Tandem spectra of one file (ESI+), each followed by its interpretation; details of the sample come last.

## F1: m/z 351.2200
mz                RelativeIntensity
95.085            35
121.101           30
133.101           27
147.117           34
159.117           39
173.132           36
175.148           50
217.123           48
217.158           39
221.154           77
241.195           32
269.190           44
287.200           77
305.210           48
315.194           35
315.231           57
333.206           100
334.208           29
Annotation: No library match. Formula: undetermined. Small ions: 173.132 C13H17+, 159.117 C12H15+, 147.117 C11H15+, 95.085 C7H11+. RT = 4.2 min

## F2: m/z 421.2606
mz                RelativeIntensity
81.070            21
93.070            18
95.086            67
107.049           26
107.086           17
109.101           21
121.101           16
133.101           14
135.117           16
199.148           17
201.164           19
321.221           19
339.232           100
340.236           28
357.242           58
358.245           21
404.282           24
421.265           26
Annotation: C24H37O6+; most likely C24H36O6 as [M+H]+. No structure assigned. Class: Steroids and steroid derivatives. (p = 0.86). RT = 4.4 min.
Fragment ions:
  81.070 C6H9+
  93.070 C7H9+
  95.086 C7H11+
  107.049 C7H7O+
  107.086 C8H11+
  109.101 C8H13+
  135.117 C10H15+
  199.148 C15H19+
  201.164 C15H21+
  321.221 C23H29O+
  339.232 C23H31O2+ loss of CH6O4
  357.242 C23H33O3+ loss of CH2O2 + H2O

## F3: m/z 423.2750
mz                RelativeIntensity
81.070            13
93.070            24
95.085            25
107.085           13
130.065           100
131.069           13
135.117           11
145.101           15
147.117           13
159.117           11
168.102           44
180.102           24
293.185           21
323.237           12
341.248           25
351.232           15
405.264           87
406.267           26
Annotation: C24H39O6+; most likely C24H38O6 as [M+H]+. No structure assigned. A better scan would help confirm this. (p = 0.86). RT = 4.2 min.
Fragment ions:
  81.070 C6H9+
  93.070 C7H9+
  95.085 C7H11+
  107.085 C8H11+
  135.117 C10H15+
  145.101 C11H13+
  147.117 C11H15+
  159.117 C12H15+
  323.237 C23H31O+
  341.248 C23H33O2+ loss of CH6O4
  351.232 C24H31O2+ loss of H8O4
  405.264 C24H37O5+ loss of H2O

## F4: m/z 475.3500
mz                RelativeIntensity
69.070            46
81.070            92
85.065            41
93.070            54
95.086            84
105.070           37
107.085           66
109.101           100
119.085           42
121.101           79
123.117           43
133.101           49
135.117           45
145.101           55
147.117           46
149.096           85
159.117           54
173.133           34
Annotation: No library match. Tentative formulas, best first: C28H47N2O4+ (96% of fragment height); C23H47N4O6+ (100% of fragment height). Small ions: 173.133 C13H17+, 159.117 C12H15+, 147.117 C11H15+, 145.101 C11H13+, 135.117 C10H15+, 123.117 C9H15+, 119.085 C9H11+, 109.101 C8H13+, 107.085 C8H11+, 105.070 C8H9+, 95.086 C7H11+, 93.070 C7H9+, 81.070 C6H9+, 69.070 C5H9+. RT = 4.2 min

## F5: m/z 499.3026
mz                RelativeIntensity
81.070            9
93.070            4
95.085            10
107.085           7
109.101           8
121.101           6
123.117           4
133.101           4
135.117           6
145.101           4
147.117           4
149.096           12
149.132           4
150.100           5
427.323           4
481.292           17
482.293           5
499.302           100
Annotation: C28H44NaO6+; most likely C28H44O6 as [M+Na]+. No structure assigned. (p = 0.87). RT = 4.4 min.
Fragment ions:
  81.070 C6H9+
  93.070 C7H9+
  95.085 C7H11+
  107.085 C8H11+
  109.101 C8H13+
  123.117 C9H15+
  135.117 C10H15+
  145.101 C11H13+
  147.117 C11H15+
  149.096 C10H13O+
  149.132 C11H17+
  481.292 C28H42NaO5+ loss of H2O
  499.302 precursor

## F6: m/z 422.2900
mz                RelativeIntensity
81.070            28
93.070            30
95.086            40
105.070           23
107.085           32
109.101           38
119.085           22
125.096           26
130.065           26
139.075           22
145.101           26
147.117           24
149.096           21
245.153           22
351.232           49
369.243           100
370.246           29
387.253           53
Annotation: Ion formula C24H40NO5+; adduct and structure open. Class: Steroids and steroid derivatives. A better scan would help confirm this. (p = 0.98). RT = 4.1 min.
Fragment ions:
  81.070 C6H9+
  93.070 C7H9+
  95.086 C7H11+
  105.070 C8H9+
  107.085 C8H11+
  109.101 C8H13+
  119.085 C9H11+
  125.096 C8H13O+
  139.075 C8H11O2+
  145.101 C11H13+
  147.117 C11H15+
  149.096 C10H13O+
  245.153 C16H21O2+
  351.232 C24H31O2+ loss of H9NO3
  369.243 C24H33O3+ loss of 2 H2O + NH3
  387.253 C24H35O4+ loss of H2O + NH3

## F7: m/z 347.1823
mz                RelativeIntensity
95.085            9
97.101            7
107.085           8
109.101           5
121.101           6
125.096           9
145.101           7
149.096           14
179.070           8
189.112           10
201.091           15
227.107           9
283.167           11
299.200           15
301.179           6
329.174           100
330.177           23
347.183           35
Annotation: Ion formula probably C18H28NaO5+. Another ion of the same compound would help confirm this. (p = 0.58). RT = 4.2 min.
Fragment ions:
  95.085 C7H11+
  97.101 C7H13+
  107.085 C8H11+
  109.101 C8H13+
  125.096 C8H13O+
  145.101 C11H13+
  149.096 C10H13O+
  179.070 C10H11O3+
  189.112 C9H17O4+
  227.107 C15H15O2+
  283.167 C17H24NaO2+ loss of CH2O2 + H2O
  301.179 C17H26NaO3+ loss of CH2O2
  329.174 C18H26NaO4+ loss of H2O
  347.183 precursor

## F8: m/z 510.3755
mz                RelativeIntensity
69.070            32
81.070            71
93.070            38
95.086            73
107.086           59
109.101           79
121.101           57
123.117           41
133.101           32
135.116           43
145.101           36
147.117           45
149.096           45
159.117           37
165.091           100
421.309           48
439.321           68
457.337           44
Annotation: C29H52NO6+; most likely C29H48O6 as [M+NH4]+. No structure assigned. A better scan would help confirm this. (p = 0.75). RT = 4.3 min.
Fragment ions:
  69.070 C5H9+
  81.070 C6H9+
  93.070 C7H9+
  95.086 C7H11+
  107.086 C8H11+
  109.101 C8H13+
  123.117 C9H15+
  135.116 C10H15+
  145.101 C11H13+
  147.117 C11H15+
  149.096 C10H13O+
  159.117 C12H15+
  165.091 C10H13O2+
  421.309 C29H41O2+ loss of H11NO4
  439.321 C29H43O3+ loss of H9NO3

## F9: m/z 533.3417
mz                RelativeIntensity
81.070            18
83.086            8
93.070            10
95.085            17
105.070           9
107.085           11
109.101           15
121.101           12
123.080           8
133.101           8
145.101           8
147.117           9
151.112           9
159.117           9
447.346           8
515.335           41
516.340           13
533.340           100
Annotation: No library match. Tentative formulas, best first: C26H49N2O9+ (92% of fragment height); C29H50NaO7+ (100% of fragment height). Small ions: 159.117 C12H15+, 147.117 C11H15+, 145.101 C11H13+, 109.101 C8H13+, 107.085 C8H11+, 105.070 C8H9+, 95.085 C7H11+, 93.070 C7H9+, 83.086 C6H11+, 81.070 C6H9+. RT = 4.3 min

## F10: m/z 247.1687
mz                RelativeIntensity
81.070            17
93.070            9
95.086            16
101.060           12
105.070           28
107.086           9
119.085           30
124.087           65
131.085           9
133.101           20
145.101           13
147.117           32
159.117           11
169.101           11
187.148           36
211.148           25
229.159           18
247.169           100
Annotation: Ion formula C16H23O2+; adduct and structure open. (p = 1.00). RT = 4.4 min.
Fragment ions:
  81.070 C6H9+
  93.070 C7H9+
  95.086 C7H11+
  101.060 C5H9O2+
  105.070 C8H9+
  107.086 C8H11+
  119.085 C9H11+
  131.085 C10H11+
  145.101 C11H13+
  147.117 C11H15+
  159.117 C12H15+ loss of C4H8O2
  169.101 C13H13+ loss of C3H10O2
  187.148 C14H19+ loss of C2H4O2
  211.148 C16H19+ loss of 2 H2O
  229.159 C16H21O+ loss of H2O
  247.169 precursor

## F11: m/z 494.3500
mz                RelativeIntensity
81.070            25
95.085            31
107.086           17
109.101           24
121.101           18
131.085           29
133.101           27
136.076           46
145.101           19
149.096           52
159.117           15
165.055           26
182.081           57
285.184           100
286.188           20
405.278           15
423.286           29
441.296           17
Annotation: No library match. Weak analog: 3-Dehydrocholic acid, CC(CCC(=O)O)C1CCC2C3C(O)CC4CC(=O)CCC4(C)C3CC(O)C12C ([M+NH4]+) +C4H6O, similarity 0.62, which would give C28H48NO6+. Formula: undetermined. Small ions: 159.117 C12H15+, 145.101 C11H13+, 131.085 C10H11+, 109.101 C8H13+, 107.086 C8H11+, 95.085 C7H11+, 81.070 C6H9+. RT = 4.3 min

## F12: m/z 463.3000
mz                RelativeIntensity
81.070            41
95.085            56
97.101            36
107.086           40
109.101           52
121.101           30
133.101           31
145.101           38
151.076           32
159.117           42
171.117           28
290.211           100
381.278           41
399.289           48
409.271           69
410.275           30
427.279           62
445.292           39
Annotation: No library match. Formula: undetermined. Mass differences fit 2 H2O to 427.279. Small ions: 171.117 C13H15+, 159.117 C12H15+, 145.101 C11H13+, 109.101 C8H13+, 107.086 C8H11+, 97.101 C7H13+, 95.085 C7H11+, 81.070 C6H9+. RT = 4.3 min

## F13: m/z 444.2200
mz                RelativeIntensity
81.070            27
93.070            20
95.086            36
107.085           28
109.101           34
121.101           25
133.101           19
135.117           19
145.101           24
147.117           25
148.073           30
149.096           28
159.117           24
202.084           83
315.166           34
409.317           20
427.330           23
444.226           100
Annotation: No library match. Tentative formulas, best first: C21H34NO9+ (91% of fragment height). Small ions: 159.117 C12H15+, 147.117 C11H15+, 145.101 C11H13+, 135.117 C10H15+, 109.101 C8H13+, 107.085 C8H11+, 95.086 C7H11+, 93.070 C7H9+, 81.070 C6H9+. RT = 4.2 min

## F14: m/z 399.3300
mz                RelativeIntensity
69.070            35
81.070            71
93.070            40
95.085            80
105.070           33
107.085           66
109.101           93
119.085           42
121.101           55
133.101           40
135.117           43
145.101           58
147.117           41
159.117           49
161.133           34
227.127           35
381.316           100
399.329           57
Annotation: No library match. Tentative formulas, best first: C24H47O2S+ (92% of fragment height). Small ions: 161.133 C12H17+, 159.117 C12H15+, 147.117 C11H15+, 145.101 C11H13+, 135.117 C10H15+, 119.085 C9H11+, 109.101 C8H13+, 107.085 C8H11+, 105.070 C8H9+, 95.085 C7H11+, 93.070 C7H9+, 81.070 C6H9+, 69.070 C5H9+. RT = 4.2 min

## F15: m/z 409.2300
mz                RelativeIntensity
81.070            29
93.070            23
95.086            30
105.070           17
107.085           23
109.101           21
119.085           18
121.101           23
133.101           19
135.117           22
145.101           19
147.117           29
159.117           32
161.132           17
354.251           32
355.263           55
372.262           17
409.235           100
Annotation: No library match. Formula: undetermined. Small ions: 161.132 C12H17+, 159.117 C12H15+, 147.117 C11H15+, 145.101 C11H13+, 135.117 C10H15+, 119.085 C9H11+, 109.101 C8H13+, 107.085 C8H11+, 105.070 C8H9+, 95.086 C7H11+, 93.070 C7H9+, 81.070 C6H9+. RT = 4.2 min

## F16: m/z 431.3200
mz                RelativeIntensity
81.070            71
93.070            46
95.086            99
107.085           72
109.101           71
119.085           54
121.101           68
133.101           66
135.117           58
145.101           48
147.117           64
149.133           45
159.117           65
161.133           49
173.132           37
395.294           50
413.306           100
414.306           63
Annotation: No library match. Formula: undetermined. Small ions: 173.132 C13H17+, 161.133 C12H17+, 159.117 C12H15+, 149.133 C11H17+, 147.117 C11H15+, 145.101 C11H13+, 135.117 C10H15+, 119.085 C9H11+, 109.101 C8H13+, 107.085 C8H11+, 95.086 C7H11+, 93.070 C7H9+, 81.070 C6H9+. RT = 4.4 min

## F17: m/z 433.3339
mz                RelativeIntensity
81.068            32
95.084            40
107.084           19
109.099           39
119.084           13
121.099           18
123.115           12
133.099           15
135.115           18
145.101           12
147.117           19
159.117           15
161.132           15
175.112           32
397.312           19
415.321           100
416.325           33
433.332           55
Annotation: Ion formula probably C27H45O4+. A better scan would help confirm this. RT = 4.3 min

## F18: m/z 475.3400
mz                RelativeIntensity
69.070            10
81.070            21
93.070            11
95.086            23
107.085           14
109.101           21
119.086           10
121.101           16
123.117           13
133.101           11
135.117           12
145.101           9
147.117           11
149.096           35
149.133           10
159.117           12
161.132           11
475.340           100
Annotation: Ion formula probably C29H47O5+. (p = 0.76). RT = 4.4 min.
Fragment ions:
  69.070 C5H9+
  81.070 C6H9+
  93.070 C7H9+
  95.086 C7H11+
  107.085 C8H11+
  109.101 C8H13+
  119.086 C9H11+
  123.117 C9H15+
  135.117 C10H15+
  145.101 C11H13+
  147.117 C11H15+
  149.096 C10H13O+
  149.133 C11H17+
  159.117 C12H15+
  161.132 C12H17+
  475.340 precursor

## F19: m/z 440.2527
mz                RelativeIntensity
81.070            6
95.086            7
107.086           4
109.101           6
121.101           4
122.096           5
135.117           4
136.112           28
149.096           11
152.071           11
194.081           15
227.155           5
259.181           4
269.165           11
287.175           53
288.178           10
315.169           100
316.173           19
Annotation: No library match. Formula: undetermined. Small ions: 136.112 C9H14N+, 122.096 C8H12N+, 109.101 C8H13+, 95.086 C7H11+, 81.070 C6H9+. RT = 4.4 min

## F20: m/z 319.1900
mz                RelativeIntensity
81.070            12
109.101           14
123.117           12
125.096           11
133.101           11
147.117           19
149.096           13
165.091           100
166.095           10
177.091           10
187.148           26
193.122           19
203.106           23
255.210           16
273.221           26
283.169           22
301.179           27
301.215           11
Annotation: Ion formula C19H27O4+; adduct and structure open. A better scan would help confirm this. (p = 0.97). RT = 4.3 min.
Fragment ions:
  81.070 C6H9+
  109.101 C8H13+
  123.117 C9H15+
  125.096 C8H13O+
  147.117 C11H15+
  149.096 C10H13O+
  165.091 C10H13O2+
  177.091 C11H13O2+
  187.148 C14H19+
  193.122 C12H17O2+
  203.106 C13H15O2+
  283.169 C19H23O2+ loss of 2 H2O
  301.179 C19H25O3+ loss of H2O

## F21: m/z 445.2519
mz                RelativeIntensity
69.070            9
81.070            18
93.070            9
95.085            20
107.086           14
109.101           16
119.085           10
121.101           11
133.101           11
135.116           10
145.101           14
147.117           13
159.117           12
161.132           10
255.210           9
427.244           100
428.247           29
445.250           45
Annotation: C24H38NaO6+; most likely C24H38O6 as [M+Na]+. No structure assigned. (p = 0.79). RT = 4.2 min.
Fragment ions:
  69.070 C5H9+
  81.070 C6H9+
  93.070 C7H9+
  95.085 C7H11+
  107.086 C8H11+
  109.101 C8H13+
  119.085 C9H11+
  135.116 C10H15+
  145.101 C11H13+
  147.117 C11H15+
  159.117 C12H15+
  161.132 C12H17+
  255.210 C19H27+
  427.244 C24H36NaO5+ loss of H2O

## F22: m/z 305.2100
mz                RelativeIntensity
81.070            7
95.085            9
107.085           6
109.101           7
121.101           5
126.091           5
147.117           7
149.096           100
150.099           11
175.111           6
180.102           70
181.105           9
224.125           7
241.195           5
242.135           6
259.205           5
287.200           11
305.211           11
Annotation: Ion formula probably C19H29O3+. A better scan would help confirm this. (p = 0.69). RT = 4.2 min.
Fragment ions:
  81.070 C6H9+
  95.085 C7H11+
  107.085 C8H11+
  109.101 C8H13+
  147.117 C11H15+
  149.096 C10H13O+
  175.111 C12H15O+
  241.195 C18H25+ loss of CH2O2 + H2O
  259.205 C18H27O+ loss of CH2O2
  287.200 C19H27O2+ loss of H2O
  305.211 precursor

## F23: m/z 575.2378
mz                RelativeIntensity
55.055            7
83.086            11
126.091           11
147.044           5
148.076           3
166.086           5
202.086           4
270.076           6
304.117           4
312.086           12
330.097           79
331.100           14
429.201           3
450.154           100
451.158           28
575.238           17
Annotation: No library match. Formula: undetermined. Small ions: 83.086 C6H11+, 55.055 C4H7+. RT = 4.3 min

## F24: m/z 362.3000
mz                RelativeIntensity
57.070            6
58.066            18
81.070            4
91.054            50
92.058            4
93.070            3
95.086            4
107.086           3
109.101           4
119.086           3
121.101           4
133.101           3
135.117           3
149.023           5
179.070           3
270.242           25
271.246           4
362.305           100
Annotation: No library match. Tentative formulas, best first: C18H40N3O4+ (93% of fragment height). Small ions: 135.117 C10H15+, 119.086 C9H11+, 109.101 C8H13+, 107.086 C8H11+, 95.086 C7H11+, 93.070 C7H9+, 91.054 C7H7+, 81.070 C6H9+, 58.066 C3H8N+, 57.070 C4H9+. Often a marker: 91.054 (benzyl or tropylium); isomers are possible. RT = 4.4 min

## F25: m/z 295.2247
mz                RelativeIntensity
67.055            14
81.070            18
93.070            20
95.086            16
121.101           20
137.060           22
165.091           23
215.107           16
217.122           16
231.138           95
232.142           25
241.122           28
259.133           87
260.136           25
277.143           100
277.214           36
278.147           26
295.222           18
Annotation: Ion formula probably C18H31O3+. A better scan would help confirm this. Some main peaks are unassigned, so the spectrum may be mixed. RT = 4.4 min

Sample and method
Source: Rattus norvegicus
Instrument: Q Exactive
Material: feces
Data set: ONR RatStudy
Tags: Sleep Deprivation
Accession: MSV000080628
